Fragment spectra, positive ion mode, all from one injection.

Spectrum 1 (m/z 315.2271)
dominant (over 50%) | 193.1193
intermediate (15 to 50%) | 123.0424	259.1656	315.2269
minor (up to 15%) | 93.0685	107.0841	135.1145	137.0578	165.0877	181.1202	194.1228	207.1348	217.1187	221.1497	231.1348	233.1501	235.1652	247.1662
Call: Neutral losses: C4H8 to 259.1656. Ranked ion formulas (unconfirmed): C19H32NaO2+ 0.18. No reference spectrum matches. Retention time: 428 s.

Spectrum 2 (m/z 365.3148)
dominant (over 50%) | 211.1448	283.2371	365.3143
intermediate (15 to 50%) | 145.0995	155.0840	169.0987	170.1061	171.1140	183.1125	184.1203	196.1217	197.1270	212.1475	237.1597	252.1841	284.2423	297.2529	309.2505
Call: Neutral losses: C4H8 to 309.2505, C5H8 to 297.2529. Ranked ion formulas (unconfirmed): C22H41N2O2+ 0.12. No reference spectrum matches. Retention time: 393 s.

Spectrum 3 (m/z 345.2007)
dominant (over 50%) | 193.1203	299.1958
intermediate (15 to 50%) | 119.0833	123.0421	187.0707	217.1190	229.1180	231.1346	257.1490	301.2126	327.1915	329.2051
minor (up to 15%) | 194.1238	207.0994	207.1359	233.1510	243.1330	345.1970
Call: Neutral losses: H2O to 327.1915, CO2 to 301.2126, CH2O2 to 299.1958. No formula scored well. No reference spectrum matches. Retention time: 392 s.

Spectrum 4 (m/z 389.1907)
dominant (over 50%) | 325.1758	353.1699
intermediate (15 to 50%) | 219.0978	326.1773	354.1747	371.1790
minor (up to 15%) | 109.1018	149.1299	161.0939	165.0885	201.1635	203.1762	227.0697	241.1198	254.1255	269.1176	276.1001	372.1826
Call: Neutral losses: H2O to 371.1790, 2 H2O to 353.1699, CH2O2 + H2O to 325.1758. Low-mass fragments fit 109.1018 C8H13+. No formula scored well. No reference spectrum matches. Retention time: 398 s.

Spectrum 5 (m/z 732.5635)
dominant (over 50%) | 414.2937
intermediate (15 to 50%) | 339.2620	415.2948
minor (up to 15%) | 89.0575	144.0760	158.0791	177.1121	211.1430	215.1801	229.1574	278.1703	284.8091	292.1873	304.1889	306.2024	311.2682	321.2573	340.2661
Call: Tentative composition C40H78NO10+. A better scan would help confirm this. Retention time: 541 s.

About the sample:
Organism: Homo sapiens
Instrument: maXis
Preparation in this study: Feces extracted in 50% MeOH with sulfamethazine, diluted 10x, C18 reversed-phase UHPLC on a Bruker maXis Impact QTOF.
Method: C18 RP-UHPLC, Bruker maXis Impact
Extract: 50% methanol
Clinical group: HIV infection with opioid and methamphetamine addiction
Material: feces
Treatment: no buffer
Dataset: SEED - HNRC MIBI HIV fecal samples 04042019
